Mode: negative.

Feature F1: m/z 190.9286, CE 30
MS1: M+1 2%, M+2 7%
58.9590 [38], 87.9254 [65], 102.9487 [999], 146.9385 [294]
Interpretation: Likely inorganic or metal-containing ion. Confidence 0.80. RT = 3.3 min

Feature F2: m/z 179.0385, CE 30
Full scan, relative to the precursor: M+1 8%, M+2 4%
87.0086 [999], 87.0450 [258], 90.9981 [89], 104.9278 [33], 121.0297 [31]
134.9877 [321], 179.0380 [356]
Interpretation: Main product ions: 87.0450 C4H7O2-, 87.0086 C3H3O3-. Ion formula probably C6H11O4S-. Confidence 0.89. RT = 3.6 min.
Structure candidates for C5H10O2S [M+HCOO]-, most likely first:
  Ethyl 3-mercaptopropionate, CCOC(=O)CCS, p=0.29
  Ethyl (methylthio)acetate, CCOC(=O)CSC, p=0.04
  other, p=0.67

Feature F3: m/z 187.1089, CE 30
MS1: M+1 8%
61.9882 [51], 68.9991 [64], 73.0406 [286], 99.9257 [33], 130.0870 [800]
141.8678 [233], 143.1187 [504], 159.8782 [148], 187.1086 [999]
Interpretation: Tentatively Gly-Leu, CC(C)CC(NC(=O)CN)C(=O)O or a related isomer (C8H16N2O3, [M-H]-). Likely class: Carboxylic acids and derivatives. Confidence 0.59. RT = 3.6 min.
Structure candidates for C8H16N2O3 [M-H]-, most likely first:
  Gly-Leu, CC(C)CC(NC(=O)CN)C(=O)O, p=0.59
  Gly-Ile, CCC(C)C(NC(=O)CN)C(=O)O, p=0.09
  other, p=0.32

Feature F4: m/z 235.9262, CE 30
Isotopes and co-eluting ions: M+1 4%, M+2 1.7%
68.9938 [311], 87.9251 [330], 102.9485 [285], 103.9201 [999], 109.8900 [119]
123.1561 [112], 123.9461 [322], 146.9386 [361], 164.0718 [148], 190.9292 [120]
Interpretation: Likely inorganic or metal-containing ion. Confidence 0.80. RT = 3.6 min

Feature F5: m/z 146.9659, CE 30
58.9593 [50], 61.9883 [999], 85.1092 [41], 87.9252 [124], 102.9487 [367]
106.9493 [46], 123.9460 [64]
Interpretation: Likely inorganic or metal-containing ion. A better scan would help confirm this. Confidence 0.78. The spectrum may be mixed. RT = 3.6 min

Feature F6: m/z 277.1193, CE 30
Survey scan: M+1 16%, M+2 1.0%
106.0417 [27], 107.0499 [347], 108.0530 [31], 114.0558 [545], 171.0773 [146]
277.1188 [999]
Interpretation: Fragment formulas: 171.0773 C7H11N2O3-, 114.0558 C5H8NO2-, 107.0499 C7H7O-. Likely tyrosyl-proline, NC(Cc1ccc(O)cc1)C(=O)N1CCCC1C(=O)O or a close isomer (C14H18N2O4, [M-H]-). Likely class: Carboxylic acids and derivatives. Confidence 0.90. RT = 3.8 min.
Structure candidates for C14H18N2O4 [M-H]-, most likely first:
  tyrosyl-proline, NC(Cc1ccc(O)cc1)C(=O)N1CCCC1C(=O)O, p=0.90
  other, p=0.10

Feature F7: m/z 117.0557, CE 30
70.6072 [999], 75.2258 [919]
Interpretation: The ion is C5H9O3-. A better scan would help confirm this. Some main peaks are unassigned, so the spectrum may be mixed. The spectrum may be mixed. RT = 3.8 min

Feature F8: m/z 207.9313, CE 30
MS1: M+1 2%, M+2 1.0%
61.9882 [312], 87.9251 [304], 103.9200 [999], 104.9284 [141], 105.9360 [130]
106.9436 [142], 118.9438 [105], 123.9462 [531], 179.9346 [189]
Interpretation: Likely inorganic or metal-containing ion. Confidence 0.80. RT = 3.8 min

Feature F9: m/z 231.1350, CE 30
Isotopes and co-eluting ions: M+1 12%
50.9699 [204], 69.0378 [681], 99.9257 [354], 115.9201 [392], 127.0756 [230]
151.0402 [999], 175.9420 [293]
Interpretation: Ion formula probably C10H19N2O4-. Some main peaks are unassigned, so the spectrum may be mixed. RT = 4.0 min

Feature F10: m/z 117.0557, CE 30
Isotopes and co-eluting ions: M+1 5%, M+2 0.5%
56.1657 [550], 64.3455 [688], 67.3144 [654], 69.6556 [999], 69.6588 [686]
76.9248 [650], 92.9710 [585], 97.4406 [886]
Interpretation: The ion is C5H9O3-. A better scan would help confirm this. Some main peaks are unassigned, so the spectrum may be mixed. RT = 4.0 min

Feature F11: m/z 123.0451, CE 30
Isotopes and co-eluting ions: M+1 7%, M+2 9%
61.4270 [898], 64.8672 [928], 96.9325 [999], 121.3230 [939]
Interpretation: The ion is C7H7O2-. A better scan would help confirm this. Some main peaks are unassigned, so the spectrum may be mixed. RT = 4.1 min

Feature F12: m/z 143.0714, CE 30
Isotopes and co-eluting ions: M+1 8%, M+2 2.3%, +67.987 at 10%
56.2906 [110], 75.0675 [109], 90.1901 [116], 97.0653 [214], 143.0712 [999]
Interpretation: The ion is C7H11O3-. A better scan would help confirm this. RT = 4.2 min

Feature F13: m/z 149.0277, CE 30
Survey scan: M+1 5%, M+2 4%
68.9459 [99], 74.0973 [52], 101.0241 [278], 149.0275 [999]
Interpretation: Likely formula C5H10O3S ([M-H]-, ion C5H9O3S-). Confidence 0.84. RT = 4.2 min.
Structure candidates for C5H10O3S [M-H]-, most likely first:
  2-hydroxy-4-(methylthio)butanoate, CSCCC(O)C(=O)O, p=0.41
  other, p=0.59

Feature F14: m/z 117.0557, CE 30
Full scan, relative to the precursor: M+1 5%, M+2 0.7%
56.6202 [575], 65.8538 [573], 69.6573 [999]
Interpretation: The ion is C5H9O3-. A better scan would help confirm this. Some main peaks are unassigned, so the spectrum may be mixed. RT = 4.3 min

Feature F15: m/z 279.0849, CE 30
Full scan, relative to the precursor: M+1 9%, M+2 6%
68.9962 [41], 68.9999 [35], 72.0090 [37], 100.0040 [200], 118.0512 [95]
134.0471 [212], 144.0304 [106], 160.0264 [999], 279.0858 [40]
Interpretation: [M-H]- of C10H12N6O4; best candidate, uncertain: 3-hydroxy-2-(7H-purin-6-ylcarbamoylamino)butanoic acid, CC(O)C(NC(=O)Nc1ncnc2nc[nH]c12)C(=O)O. Likely class: Carboxylic acids and derivatives. Confidence 0.53. RT = 4.3 min.
Structure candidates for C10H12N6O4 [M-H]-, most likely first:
  3-hydroxy-2-(7H-purin-6-ylcarbamoylamino)butanoic acid, CC(O)C(NC(=O)Nc1ncnc2nc[nH]c12)C(=O)O, p=0.53
  CC(O)C(NC(=O)Nc1ncnc2[nH]ncc12)C(=O)O, p=0.05
  other, p=0.42

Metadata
MS platform: Thermo Scientific Q Exactive Plus
Accession: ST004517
